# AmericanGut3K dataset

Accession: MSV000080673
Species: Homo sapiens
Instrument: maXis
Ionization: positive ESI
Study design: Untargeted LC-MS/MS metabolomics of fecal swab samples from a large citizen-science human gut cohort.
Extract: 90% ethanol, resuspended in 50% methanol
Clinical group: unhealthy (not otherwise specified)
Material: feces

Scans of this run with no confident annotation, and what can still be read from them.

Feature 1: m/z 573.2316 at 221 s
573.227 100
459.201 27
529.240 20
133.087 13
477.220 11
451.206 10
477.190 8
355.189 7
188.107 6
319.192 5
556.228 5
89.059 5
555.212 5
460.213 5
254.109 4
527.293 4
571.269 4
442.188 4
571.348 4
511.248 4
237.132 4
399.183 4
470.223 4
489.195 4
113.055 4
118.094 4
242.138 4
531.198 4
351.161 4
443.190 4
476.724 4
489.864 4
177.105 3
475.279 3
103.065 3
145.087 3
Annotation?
Mass differences fit CO2 to 529.240. Low-mass fragments fit 89.059 C4H9O2+. Possible markers: 89.059 (polyethylene glycol unit).

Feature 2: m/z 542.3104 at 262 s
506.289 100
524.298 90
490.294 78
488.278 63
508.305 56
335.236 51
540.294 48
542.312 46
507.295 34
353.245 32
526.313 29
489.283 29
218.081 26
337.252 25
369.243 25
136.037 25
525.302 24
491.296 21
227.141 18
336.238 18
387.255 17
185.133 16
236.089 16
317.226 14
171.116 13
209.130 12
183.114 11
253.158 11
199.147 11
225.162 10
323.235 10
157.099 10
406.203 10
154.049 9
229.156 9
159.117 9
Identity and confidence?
Likely formula C31H43NO7 ([M+H]+, ion C31H44NO7+). This scan alone may not settle the call.
Fragment ions: 136.037: C7H6NO2+; 154.049: C7H8NO3+; 157.099: C12H13+; 159.117: C12H15+; 171.116: C13H15+; 183.114: C14H15+; 185.133: C14H17+; 199.147: C15H19+; 209.130: C16H17+; 218.081: C12H12NO3+; 225.162: C17H21+; 227.141: C16H19O+; 229.156: C16H21O+; 236.089: C12H14NO4+; 253.158: C18H21O+; 317.226: C24H29+; 323.235: C23H31O+; 335.236: C24H31O+; 337.252: C24H33O+; 353.245: C24H33O2+; 369.243: C24H33O3+; 488.278: C31H38NO4+; 506.289: C31H40NO5+; 524.298: C31H42NO6+; 542.312: precursor

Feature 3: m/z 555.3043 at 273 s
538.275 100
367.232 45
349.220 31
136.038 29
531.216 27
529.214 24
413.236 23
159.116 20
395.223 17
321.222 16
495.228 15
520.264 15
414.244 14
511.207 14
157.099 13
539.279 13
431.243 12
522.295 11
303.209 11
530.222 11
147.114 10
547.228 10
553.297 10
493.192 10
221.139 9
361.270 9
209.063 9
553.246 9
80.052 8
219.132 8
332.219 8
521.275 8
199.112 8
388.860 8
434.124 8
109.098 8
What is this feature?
Candidate ion formulas, none certain: C26H43N4O9+, score 0.09. Mass differences fit NH3 to 538.275, H2O + NH3 to 520.264. Low-mass fragments fit 159.116 C12H15+.

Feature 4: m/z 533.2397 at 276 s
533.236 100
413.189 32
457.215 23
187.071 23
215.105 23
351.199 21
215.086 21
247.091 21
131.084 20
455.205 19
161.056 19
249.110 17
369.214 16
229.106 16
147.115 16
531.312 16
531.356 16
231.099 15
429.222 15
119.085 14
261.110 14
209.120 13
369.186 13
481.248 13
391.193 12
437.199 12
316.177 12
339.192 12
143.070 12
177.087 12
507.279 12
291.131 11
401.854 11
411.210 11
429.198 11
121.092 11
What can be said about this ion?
Best ion formula, uncertain: C28H37O10+. This scan alone may not settle the call.

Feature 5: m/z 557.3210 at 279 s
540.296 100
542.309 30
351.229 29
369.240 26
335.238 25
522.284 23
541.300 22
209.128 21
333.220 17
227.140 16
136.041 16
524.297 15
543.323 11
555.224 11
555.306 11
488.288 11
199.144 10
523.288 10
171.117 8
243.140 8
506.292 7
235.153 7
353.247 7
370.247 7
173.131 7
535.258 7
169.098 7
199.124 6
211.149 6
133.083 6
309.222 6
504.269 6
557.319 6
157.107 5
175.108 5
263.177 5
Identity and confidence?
Candidate ion formulas, none certain: C31H45N2O7+, score 0.43; C26H50N2NaO7S+, score 0.27. Mass differences fit NH3 to 540.296, H2O + NH3 to 522.284. Low-mass fragments fit 173.131 C13H17+, 171.117 C13H15+.

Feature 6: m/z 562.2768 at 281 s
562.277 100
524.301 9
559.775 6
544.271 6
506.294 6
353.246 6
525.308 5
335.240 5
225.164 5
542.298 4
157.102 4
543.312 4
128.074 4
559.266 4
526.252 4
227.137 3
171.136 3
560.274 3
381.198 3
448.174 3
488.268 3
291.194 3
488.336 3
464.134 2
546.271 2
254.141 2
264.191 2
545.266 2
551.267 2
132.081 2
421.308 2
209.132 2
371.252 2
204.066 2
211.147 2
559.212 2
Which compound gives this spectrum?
Mass differences fit 2 H2O to 526.252. Low-mass fragments fit 132.081 C9H10N+.

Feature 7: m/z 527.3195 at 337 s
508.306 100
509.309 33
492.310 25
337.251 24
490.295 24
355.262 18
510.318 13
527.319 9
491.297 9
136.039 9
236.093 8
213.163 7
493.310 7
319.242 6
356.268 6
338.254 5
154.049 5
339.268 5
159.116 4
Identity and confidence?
Candidate ion formulas, none certain: C29H43N4O5+, score 0.12.

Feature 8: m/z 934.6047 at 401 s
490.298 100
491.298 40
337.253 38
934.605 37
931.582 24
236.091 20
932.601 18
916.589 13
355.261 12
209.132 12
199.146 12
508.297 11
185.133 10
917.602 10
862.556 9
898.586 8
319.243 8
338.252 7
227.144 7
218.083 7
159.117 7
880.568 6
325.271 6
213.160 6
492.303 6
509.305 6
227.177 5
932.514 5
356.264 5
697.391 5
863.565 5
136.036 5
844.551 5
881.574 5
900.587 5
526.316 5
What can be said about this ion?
Mass differences fit H2O to 916.589. Low-mass fragments fit 159.117 C12H15+.

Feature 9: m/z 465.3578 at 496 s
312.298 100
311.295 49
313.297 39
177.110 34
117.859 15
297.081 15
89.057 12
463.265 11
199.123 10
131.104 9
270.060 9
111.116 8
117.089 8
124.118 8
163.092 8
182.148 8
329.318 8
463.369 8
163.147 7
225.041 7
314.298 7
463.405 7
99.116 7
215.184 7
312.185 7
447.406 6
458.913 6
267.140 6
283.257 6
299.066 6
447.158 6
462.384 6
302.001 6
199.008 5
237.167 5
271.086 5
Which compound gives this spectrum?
Low-mass fragments fit 163.147 C12H19+, 111.116 C8H15+, 99.116 C7H15+.

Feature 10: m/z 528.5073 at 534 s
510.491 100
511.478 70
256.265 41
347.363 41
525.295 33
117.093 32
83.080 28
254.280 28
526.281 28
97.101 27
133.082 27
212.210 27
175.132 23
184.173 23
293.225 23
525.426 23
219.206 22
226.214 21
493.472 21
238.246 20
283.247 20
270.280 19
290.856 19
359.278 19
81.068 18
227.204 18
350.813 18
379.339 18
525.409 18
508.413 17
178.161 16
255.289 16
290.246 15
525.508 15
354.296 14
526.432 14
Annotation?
Mass differences fit NH3 to 511.478, H2O + NH3 to 493.472. Low-mass fragments fit 97.101 C7H13+.
